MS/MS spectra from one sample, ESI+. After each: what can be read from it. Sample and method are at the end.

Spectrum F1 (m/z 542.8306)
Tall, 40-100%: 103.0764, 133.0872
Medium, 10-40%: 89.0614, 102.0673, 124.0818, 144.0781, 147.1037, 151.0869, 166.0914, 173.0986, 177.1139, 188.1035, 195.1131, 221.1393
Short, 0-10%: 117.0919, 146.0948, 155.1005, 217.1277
Small ions: 89.0614 C4H9O2+. No formula scored well. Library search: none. It comes off at 519 s.

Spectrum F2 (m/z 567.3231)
Tall, 40-100%: 567.3219 [precursor]
Medium, 10-40%: 133.0872
Short, 0-10%: 89.0604 [C4H9O2+], 102.0684, 103.0761 [C5H11O2+], 117.0920 [C6H13O2+], 124.0820, 131.0715, 134.0911, 146.0962, 147.1033 [C7H15O3+], 151.0856, 155.1006, 166.0909, 168.1095, 177.1138, 199.1272, 221.1405
Tentative composition C25H52NaO10S+. This spectrum alone may not be enough to confirm it. (p = 0.57). It comes off at 523 s.
Candidates for C25H52O10S [M+Na]+, with the chance of each: CCCCCCCCCCCCCOCCOCCOCCOCCOCCOCCOS(=O)(=O)O, p=34%; something else, p=66%

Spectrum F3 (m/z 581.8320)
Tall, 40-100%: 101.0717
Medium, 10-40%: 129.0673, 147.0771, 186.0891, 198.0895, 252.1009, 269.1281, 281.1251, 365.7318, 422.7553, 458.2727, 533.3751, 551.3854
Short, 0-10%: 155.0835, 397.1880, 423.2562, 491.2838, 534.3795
Small ions: 101.0717 C4H9N2O+. No formula scored well. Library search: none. It comes off at 599 s.

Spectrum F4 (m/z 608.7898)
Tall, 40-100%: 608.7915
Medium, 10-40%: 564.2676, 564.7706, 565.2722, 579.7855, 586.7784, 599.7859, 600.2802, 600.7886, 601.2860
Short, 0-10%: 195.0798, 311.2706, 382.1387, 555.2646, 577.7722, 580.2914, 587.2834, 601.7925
No formula scored well. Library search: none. It comes off at 600 s.

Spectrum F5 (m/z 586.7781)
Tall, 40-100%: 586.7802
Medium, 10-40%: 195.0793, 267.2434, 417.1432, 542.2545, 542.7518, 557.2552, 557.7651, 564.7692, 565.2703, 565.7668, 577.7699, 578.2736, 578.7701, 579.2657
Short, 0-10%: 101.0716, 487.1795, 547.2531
Small ions: 101.0716 C4H9N2O+. No formula scored well. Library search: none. It comes off at 713 s.

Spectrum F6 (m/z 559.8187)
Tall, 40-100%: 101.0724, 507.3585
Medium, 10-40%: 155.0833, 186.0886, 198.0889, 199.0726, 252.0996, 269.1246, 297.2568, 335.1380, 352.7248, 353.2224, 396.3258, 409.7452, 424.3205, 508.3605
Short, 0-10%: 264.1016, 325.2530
Small ions: 101.0724 C4H9N2O+. No formula scored well. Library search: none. It comes off at 720 s.

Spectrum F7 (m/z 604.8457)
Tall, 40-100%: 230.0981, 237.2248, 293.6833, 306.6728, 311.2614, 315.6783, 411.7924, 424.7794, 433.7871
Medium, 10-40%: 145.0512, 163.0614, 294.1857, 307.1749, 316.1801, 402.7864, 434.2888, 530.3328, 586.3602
Neutral losses: C6H12O6 to 424.7794. No formula scored well. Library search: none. It comes off at 739 s.

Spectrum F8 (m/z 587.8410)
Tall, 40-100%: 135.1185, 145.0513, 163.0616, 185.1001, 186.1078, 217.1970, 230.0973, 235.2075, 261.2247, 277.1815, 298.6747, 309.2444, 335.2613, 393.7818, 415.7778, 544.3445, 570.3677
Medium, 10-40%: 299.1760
Small ions: 135.1185 C10H15+. No formula scored well. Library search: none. It comes off at 767 s.

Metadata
Sample origin: Nostoc calcicola
Instrument: impact
Preparation in this study: Cyanobacterial extracts fractionated by activity-guided chromatography; bioactive fractions analysed by LC-HRMS/MS (Bruker impact QTOF) and GNPS dereplication.
Fraction: BA7
Project: Fractionation of strain 142 and 5
